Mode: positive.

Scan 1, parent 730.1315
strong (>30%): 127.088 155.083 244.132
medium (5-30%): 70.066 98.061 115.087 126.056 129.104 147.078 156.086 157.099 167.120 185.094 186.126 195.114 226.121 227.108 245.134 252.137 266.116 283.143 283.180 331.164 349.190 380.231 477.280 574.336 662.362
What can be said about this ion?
Small ions: 129.104 C6H13N2O+, 126.056 C6H8NO2+, 115.087 C5H11N2O+, 98.061 C5H8NO+, 70.066 C4H8N+. Often a marker: 70.066 (proline immonium); isomers are possible. No confident formula. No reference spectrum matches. Observed at 2.8 min.

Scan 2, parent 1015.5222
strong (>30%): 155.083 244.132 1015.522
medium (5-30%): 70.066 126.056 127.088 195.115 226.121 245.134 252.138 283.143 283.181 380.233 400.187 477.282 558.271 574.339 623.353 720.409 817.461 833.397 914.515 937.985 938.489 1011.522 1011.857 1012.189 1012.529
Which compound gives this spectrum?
Small ions: 126.056 C6H8NO2+, 70.066 C4H8N+. Often a marker: 70.066 (proline immonium); isomers are possible. No confident formula. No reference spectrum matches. Observed at 2.8 min.

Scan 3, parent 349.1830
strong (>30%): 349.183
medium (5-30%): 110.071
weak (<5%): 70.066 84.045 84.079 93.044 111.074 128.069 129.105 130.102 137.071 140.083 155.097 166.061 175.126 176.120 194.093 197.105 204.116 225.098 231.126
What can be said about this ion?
[M+Na]+ of C14H30O8; best candidate, uncertain: heptaethylene glycol, OCCOCCOCCOCCOCCOCCOCCO. Another ion of the same compound would help confirm this. Observed at 2.8 min.
Peak formulas, by exact mass: 225.098: C8H17O7+; 349.183: C14H30NaO8+ precursor

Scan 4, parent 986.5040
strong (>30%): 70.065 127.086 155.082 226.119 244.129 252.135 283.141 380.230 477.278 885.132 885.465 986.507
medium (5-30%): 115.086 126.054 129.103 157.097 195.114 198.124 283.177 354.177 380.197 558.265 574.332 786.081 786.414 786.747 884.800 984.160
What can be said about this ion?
Small ions: 115.086 C5H11N2O+, 70.065 C4H8N+. Often a marker: 70.065 (proline immonium); isomers are possible. No confident formula. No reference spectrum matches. Observed at 2.8 min.

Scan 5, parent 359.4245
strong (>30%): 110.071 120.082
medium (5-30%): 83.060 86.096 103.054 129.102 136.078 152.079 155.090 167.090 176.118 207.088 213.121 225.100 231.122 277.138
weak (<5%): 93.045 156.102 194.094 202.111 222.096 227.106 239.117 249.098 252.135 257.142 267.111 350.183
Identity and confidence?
Small ions: 120.082 C8H10N+, 110.071 C5H8N3+, 86.096 C5H12N+. Often a marker: 120.082 (phenylalanine immonium), 110.071 (histidine immonium); isomers are possible. No confident formula. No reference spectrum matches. Observed at 2.9 min.

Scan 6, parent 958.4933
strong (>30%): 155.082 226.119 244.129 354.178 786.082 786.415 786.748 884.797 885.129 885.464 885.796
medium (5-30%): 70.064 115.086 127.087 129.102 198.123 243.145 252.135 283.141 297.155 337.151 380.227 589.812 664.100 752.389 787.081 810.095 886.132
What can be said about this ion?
Small ions: 115.086 C5H11N2O+, 70.064 C4H8N+. Often a marker: 70.064 (proline immonium); isomers are possible. No confident formula. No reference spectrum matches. Observed at 2.9 min.

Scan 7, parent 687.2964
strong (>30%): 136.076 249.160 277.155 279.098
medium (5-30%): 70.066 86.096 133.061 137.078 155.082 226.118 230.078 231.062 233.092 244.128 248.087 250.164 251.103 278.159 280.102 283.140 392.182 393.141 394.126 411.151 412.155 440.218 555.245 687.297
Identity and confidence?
C32H43N6O11+; most likely C32H42N6O11 as [M+H]+. No structure assigned. This scan alone may not settle the call. Observed at 2.9 min.
Peak formulas, by exact mass: 70.066: C4H8N+; 86.096: C5H12N+; 133.061: C4H9N2O3+; 136.076: C8H10NO+; 230.078: C8H12N3O5+; 233.092: C12H13N2O3+; 249.160: C14H21N2O2+; 251.103: C12H15N2O4+; 277.155: C15H21N2O3+; 279.098: C13H15N2O5+; 392.182: C19H26N3O6+; 394.126: C17H20N3O8+; 687.297: C32H43N6O11+ precursor
Candidates for C32H42N6O11 [M+H]+, with the chance of each: 0.30 CC(C)CC(NC(=O)C(N)Cc1ccc(O)cc1)C(=O)NC(Cc1ccc(O)cc1)C(=O)NC(CC(=O)O)C(=O)NC(CC(N)=O)C(=O)O; 0.04 CCC(C)C(NC(=O)C(N)Cc1ccc(O)cc1)C(=O)NC(Cc1ccc(O)cc1)C(=O)NC(CC(=O)O)C(=O)NC(CC(N)=O)C(=O)O (in silico); 0.66 none of these

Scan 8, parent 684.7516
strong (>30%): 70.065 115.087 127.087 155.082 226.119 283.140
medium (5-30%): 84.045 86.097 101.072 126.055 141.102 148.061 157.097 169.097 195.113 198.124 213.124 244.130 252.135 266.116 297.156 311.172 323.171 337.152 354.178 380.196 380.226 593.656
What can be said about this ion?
Small ions: 115.087 C5H11N2O+, 101.072 C4H9N2O+, 86.097 C5H12N+, 84.045 C4H6NO+, 70.065 C4H8N+. Often a marker: 86.097 (leucine or isoleucine immonium), 84.045 (glutamate or glutamine fragment), 70.065 (proline immonium); isomers are possible. No confident formula. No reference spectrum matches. Observed at 3.0 min.

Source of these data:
Organism: Homo sapiens
Instrument: maXis
This injection: method: Vials; extract: methanol; time: time point 7; material: saliva
Title: SEED - Saliva Metabolomics
